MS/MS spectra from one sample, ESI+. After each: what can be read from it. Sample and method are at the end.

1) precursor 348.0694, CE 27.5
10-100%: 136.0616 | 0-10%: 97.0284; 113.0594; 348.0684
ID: Likely adenosine 5'-monophosphate, Nc1ncnc2c1ncn2C1OC(COP(=O)(O)O)C(O)C1O or a close isomer (C10H14N5O7P, [M+H]+). Likely class: Purine nucleotides. Confidence 0.85. tR 4.4 min.
Assigned peaks: 97.0284 = C5H5O2+; 136.0616 = C5H6N5+; 348.0684 = C10H15N5O7P+ precursor
Candidates for C10H14N5O7P [M+H]+, with the chance of each: 0.40 adenosine 5'-monophosphate, Nc1ncnc2c1ncn2C1OC(COP(=O)(O)O)C(O)C1O; 0.03 3'-AMP, Nc1ncnc2c1ncn2C1OC(CO)C(OP(=O)(O)O)C1O; 0.57 not listed

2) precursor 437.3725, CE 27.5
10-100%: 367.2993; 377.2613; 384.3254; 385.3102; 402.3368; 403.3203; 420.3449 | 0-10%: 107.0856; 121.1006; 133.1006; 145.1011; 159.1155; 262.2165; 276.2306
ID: Ion formula probably C26H49N2O3+. This ion alone may not settle the call. Some main peaks are unassigned, so the spectrum may be mixed. tR 4.5 min.

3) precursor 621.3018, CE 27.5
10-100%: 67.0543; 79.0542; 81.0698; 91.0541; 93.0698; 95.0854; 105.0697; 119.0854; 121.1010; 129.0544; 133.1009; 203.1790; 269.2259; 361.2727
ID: Tentatively the lipid LPI 20:4 (C29H49O12P, [M+H]+). Confidence 0.63. tR 4.5 min.
Assigned peaks: 67.0543 = C5H7+; 79.0542 = C6H7+; 81.0698 = C6H9+; 91.0541 = C7H7+; 93.0698 = C7H9+; 95.0854 = C7H11+; 105.0697 = C8H9+; 119.0854 = C9H11+; 121.1010 = C9H13+; 129.0544 = C6H9O3+; 133.1009 = C10H13+; 203.1790 = C15H23+; 269.2259 = C20H29+; 361.2727 = C23H37O3+

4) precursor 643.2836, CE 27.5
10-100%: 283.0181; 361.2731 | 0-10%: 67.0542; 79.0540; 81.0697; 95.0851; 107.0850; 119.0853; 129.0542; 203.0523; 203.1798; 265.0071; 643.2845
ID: Probably LPI 20:4, C29H49O12P, as [M+Na]+. Confidence 0.90. tR 4.5 min.
Assigned peaks: 283.0181 = C6H13NaO9P+; 361.2731 = C23H37O3+; 643.2845 = C29H49NaO12P+ precursor

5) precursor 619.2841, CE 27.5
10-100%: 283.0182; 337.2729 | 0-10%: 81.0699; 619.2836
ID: Probably LPI 18:2, C27H49O12P, as [M+Na]+. A better scan would help confirm this. Confidence 0.86. tR 4.5 min.
Assigned peaks: 283.0182 = C6H13NaO9P+; 337.2729 = C21H37O3+; 619.2836 = C27H49NaO12P+ precursor

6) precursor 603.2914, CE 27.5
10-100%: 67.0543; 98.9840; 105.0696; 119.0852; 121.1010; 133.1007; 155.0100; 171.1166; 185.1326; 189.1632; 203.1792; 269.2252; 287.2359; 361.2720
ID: Ion formula probably C29H48O11P+. Confidence 0.69. tR 4.5 min.
Assigned peaks: 67.0543 = C5H7+; 98.9840 = H4O4P+; 105.0696 = C8H9+; 119.0852 = C9H11+; 121.1010 = C9H13+; 133.1007 = C10H13+; 155.0100 = C3H8O5P+; 171.1166 = C13H15+; 185.1326 = C14H17+; 189.1632 = C14H21+; 203.1792 = C15H23+; 269.2252 = C20H29+; 287.2359 = C20H31O+; 361.2720 = C23H37O3+

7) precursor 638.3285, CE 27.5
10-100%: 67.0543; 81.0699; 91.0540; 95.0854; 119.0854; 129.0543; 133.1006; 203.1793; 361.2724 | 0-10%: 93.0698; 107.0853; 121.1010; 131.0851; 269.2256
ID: Probably LPI 20:4, C29H49O12P, as [M+NH4]+. Confidence 0.85. tR 4.5 min.
Assigned peaks: 67.0543 = C5H7+; 81.0699 = C6H9+; 91.0540 = C7H7+; 93.0698 = C7H9+; 95.0854 = C7H11+; 107.0853 = C8H11+; 119.0854 = C9H11+; 121.1010 = C9H13+; 129.0543 = C6H9O3+; 131.0851 = C10H11+; 133.1006 = C10H13+; 203.1793 = C15H23+; 269.2256 = C20H29+; 361.2724 = C23H37O3+

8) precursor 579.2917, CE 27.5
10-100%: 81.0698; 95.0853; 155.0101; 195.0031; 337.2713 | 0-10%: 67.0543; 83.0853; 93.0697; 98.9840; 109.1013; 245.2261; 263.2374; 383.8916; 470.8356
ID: Ion formula probably C27H48O11P+. Likely class: Glycerophospholipids. Confidence 0.81. tR 4.5 min.
Assigned peaks: 67.0543 = C5H7+; 81.0698 = C6H9+; 83.0853 = C6H11+; 93.0697 = C7H9+; 95.0853 = C7H11+; 98.9840 = H4O4P+; 109.1013 = C8H13+; 155.0101 = C3H8O5P+; 245.2261 = C18H29+; 263.2374 = C18H31O+

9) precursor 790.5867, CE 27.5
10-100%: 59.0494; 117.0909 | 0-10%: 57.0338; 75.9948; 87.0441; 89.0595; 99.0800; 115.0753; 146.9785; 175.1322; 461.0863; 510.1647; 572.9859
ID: [M+NH4]+ of C39H80O14, probably CC(O)COC(C)COC(C)COC(C)COC(C)COC(C)COC(C)COC(C)COC(C)COC(C)COC(C)COC(C)COC(C)CO. Likely class: Organooxygen compounds. Confidence 0.76. tR 4.7 min.
Assigned peaks: 57.0338 = C3H5O+; 59.0494 = C3H7O+; 115.0753 = C6H11O2+; 117.0909 = C6H13O2+; 175.1322 = C9H19O3+
Candidates for C39H80O14 [M+NH4]+, with the chance of each: 0.76 CC(O)COC(C)COC(C)COC(C)COC(C)COC(C)COC(C)COC(C)COC(C)COC(C)COC(C)COC(C)COC(C)CO; 0.24 not listed

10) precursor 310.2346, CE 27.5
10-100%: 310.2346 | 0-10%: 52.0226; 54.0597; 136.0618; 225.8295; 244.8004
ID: Ion formula C16H33NNaO3+; adduct and structure open. This ion alone may not settle the call. tR 4.9 min.

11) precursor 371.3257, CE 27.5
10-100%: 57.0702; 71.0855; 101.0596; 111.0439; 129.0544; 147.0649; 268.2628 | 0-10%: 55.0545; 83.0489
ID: Ion formula probably C21H43N2O3+. The call may need more than this one scan. Confidence 0.57. The spectrum may be mixed. tR 4.9 min.
Assigned peaks: 57.0702 = C4H9+; 71.0855 = C5H11+; 101.0596 = C5H9O2+; 111.0439 = C6H7O2+; 129.0544 = C6H9O3+; 268.2628 = C17H34NO+

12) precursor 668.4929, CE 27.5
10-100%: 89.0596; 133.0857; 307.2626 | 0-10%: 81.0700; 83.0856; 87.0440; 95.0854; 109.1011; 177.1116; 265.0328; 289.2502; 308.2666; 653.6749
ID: Ion C34H70NO11+, likely [M+NH4]+ of C34H66O11; structure open. Confidence 0.73. tR 4.9 min.
Assigned peaks: 81.0700 = C6H9+; 89.0596 = C4H9O2+; 95.0854 = C7H11+; 133.0857 = C6H13O3+; 177.1116 = C8H17O4+; 307.2626 = C20H35O2+
Candidates for C34H66O11 [M+NH4]+, with the chance of each: 0.12 CCCCCCC(O)CC=CCCCCCCCC(=O)OCCOCCOCCOCCOCCOCCOCCOCCO (in silico); 0.88 not listed

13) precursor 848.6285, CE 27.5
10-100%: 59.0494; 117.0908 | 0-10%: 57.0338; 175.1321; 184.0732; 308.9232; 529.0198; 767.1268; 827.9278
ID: [M+NH4]+ of C42H86O15, probably CC(O)COC(C)COC(C)COC(C)COC(C)COC(C)COC(C)COC(C)COC(C)COC(C)COC(C)COC(C)COC(C)COC(C)CO. Likely class: Organooxygen compounds. Confidence 0.79. tR 4.9 min.
Assigned peaks: 57.0338 = C3H5O+; 59.0494 = C3H7O+; 117.0908 = C6H13O2+; 175.1321 = C9H19O3+
Candidates for C42H86O15 [M+NH4]+, with the chance of each: 0.79 CC(O)COC(C)COC(C)COC(C)COC(C)COC(C)COC(C)COC(C)COC(C)COC(C)COC(C)COC(C)COC(C)COC(C)CO; 0.21 not listed

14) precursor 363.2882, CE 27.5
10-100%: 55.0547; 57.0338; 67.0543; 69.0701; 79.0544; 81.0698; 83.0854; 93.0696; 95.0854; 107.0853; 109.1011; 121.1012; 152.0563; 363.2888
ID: Ion C23H39O3+, likely [M+H-H2O]+ of C23H40O4; structure open. Confidence 0.74. tR 4.9 min.
Assigned peaks: 55.0547 = C4H7+; 57.0338 = C3H5O+; 67.0543 = C5H7+; 69.0701 = C5H9+; 79.0544 = C6H7+; 81.0698 = C6H9+; 83.0854 = C6H11+; 93.0696 = C7H9+; 95.0854 = C7H11+; 107.0853 = C8H11+; 109.1011 = C8H13+; 121.1012 = C9H13+; 363.2888 = C23H39O3+ precursor

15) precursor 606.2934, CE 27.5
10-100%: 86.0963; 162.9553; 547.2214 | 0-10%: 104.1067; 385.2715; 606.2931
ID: Probably LPC 22:6, C30H50NO7P, as [M+K]+. This ion alone may not settle the call. Confidence 0.79. tR 5.0 min.
Assigned peaks: 86.0963 = C5H12N+; 162.9553 = C2H5KO4P+; 547.2214 = C27H41KO7P+ (loss of C3H9N); 606.2931 = C30H50KNO7P+ precursor

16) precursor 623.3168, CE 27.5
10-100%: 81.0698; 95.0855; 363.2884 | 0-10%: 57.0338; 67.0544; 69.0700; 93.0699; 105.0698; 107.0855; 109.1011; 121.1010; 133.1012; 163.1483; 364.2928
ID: Probably LPI 20:3, C29H51O12P, as [M+H]+. Confidence 0.71. tR 5.0 min.
Assigned peaks: 67.0544 = C5H7+; 69.0700 = C5H9+; 81.0698 = C6H9+; 93.0699 = C7H9+; 95.0855 = C7H11+; 107.0855 = C8H11+; 109.1011 = C8H13+; 121.1010 = C9H13+; 163.1483 = C12H19+; 363.2884 = C23H39O3+

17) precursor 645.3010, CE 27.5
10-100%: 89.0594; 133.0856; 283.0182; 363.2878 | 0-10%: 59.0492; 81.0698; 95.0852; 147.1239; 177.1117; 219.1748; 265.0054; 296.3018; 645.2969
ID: Tentatively the lipid LPI 20:3 (C29H51O12P, [M+Na]+). This ion alone may not settle the call. Confidence 0.67. tR 5.0 min.
Assigned peaks: 89.0594 = C4H9O2+; 133.0856 = C6H13O3+; 283.0182 = C6H13NaO9P+; 645.2969 = C29H51NaO12P+ precursor

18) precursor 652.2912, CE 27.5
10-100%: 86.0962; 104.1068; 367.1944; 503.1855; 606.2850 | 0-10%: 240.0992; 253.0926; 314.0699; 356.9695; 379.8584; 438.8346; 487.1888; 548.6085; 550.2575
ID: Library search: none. No formula scored well. Losses from the precursor: CH2O2 to 606.2850. Low-mass fragments fit 104.1068 C5H14NO+, 86.0962 C5H12N+. tR 5.0 min.

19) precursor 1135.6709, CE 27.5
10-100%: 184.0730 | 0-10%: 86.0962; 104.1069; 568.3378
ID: Ion formula probably C60H101N2O14P2+. Confidence 0.69. tR 5.0 min.
Assigned peaks: 104.1069 = C5H14NO+

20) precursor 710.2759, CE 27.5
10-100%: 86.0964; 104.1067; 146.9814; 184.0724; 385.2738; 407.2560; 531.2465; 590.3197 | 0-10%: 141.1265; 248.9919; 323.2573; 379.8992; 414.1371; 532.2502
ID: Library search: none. No formula scored well. Low-mass fragments fit 104.1067 C5H14NO+, 86.0964 C5H12N+. tR 5.0 min.

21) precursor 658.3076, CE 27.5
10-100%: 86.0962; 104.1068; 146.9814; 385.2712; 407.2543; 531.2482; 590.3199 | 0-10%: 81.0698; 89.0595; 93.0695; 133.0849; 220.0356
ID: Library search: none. No formula scored well. Low-mass fragments fit 104.1068 C5H14NO+, 93.0695 C7H9+, 89.0595 C4H9O2+, 86.0962 C5H12N+, 81.0698 C6H9+. tR 5.0 min.

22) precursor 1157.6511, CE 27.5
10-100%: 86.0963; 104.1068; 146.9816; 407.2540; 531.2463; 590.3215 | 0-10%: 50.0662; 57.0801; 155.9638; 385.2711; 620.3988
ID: Ion formula C60H100N2NaO14P2+; adduct and structure open. Likely class: Glycerophospholipids. Confidence 0.93. tR 5.0 min.
Assigned peaks: 86.0963 = C5H12N+; 104.1068 = C5H14NO+; 146.9816 = C2H5NaO4P+

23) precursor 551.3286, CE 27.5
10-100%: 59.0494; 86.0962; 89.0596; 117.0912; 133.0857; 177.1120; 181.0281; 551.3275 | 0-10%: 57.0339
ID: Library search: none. Candidate ion formulas, none certain: C27H48N2NaO8+ (100% of fragment height). Low-mass fragments fit 133.0857 C6H13O3+, 117.0912 C6H13O2+, 89.0596 C4H9O2+, 86.0962 C5H12N+, 59.0494 C3H7O+, 57.0339 C3H5O+. tR 5.0 min.

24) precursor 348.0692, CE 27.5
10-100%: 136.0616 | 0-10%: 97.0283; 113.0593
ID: Likely adenosine 5'-monophosphate, Nc1ncnc2c1ncn2C1OC(COP(=O)(O)O)C(O)C1O or a close isomer (C10H14N5O7P, [M+H]+). Likely class: Purine nucleotides. Confidence 0.85. tR 5.0 min.
Assigned peaks: 113.0593 = C6H9O2+; 136.0616 = C5H6N5+
Candidates for C10H14N5O7P [M+H]+, with the chance of each: 0.40 adenosine 5'-monophosphate, Nc1ncnc2c1ncn2C1OC(COP(=O)(O)O)C(O)C1O; 0.03 3'-AMP, Nc1ncnc2c1ncn2C1OC(CO)C(OP(=O)(O)O)C1O; 0.57 not listed

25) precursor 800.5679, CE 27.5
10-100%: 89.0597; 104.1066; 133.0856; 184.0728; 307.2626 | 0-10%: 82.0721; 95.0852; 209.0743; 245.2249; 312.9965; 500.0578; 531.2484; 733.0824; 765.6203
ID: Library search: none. No formula scored well. Low-mass fragments fit 133.0856 C6H13O3+, 104.1066 C5H14NO+, 95.0852 C7H11+, 89.0597 C4H9O2+. tR 5.0 min.

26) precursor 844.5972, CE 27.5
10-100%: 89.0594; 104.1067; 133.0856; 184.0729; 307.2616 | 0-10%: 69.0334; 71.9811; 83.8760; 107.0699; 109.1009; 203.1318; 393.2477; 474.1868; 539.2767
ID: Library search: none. No formula scored well. Low-mass fragments fit 133.0856 C6H13O3+, 109.1009 C8H13+, 107.0699 C4H11O3+, 104.1067 C5H14NO+, 89.0594 C4H9O2+, 69.0334 C4H5O+. tR 5.0 min.

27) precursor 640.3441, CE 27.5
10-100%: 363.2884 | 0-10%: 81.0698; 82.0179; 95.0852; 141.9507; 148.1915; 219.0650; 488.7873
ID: Tentatively the lipid LPI 20:3 (C29H51O12P, [M+NH4]+). This ion alone may not settle the call. Confidence 0.50. tR 5.1 min.
Assigned peaks: 81.0698 = C6H9+; 95.0852 = C7H11+; 363.2884 = C23H39O3+

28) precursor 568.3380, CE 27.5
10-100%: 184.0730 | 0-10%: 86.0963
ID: Probably LPC 22:6, C30H50NO7P, as [M+H]+. Confidence 0.84. tR 5.1 min.

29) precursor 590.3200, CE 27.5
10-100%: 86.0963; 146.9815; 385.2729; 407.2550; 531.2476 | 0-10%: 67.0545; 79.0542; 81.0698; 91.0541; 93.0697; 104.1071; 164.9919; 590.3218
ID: Tentatively the lipid LPC 22:6 (C30H50NO7P, [M+Na]+). Confidence 0.60. tR 5.1 min.
Assigned peaks: 86.0963 = C5H12N+; 146.9815 = C2H5NaO4P+; 385.2729 = C25H37O3+; 531.2476 = C27H41NaO7P+ (loss of C3H9N); 590.3218 = C30H50NNaO7P+ precursor

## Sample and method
MS platform: Thermo Q Exactive Orbitrap
Study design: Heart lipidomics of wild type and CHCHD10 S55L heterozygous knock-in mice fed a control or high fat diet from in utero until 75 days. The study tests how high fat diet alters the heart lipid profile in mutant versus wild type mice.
Run type: pooled QC
Method: positive mode
This injection: treatment: High Fat Diet; sample source: Heart; material: Heart
Project: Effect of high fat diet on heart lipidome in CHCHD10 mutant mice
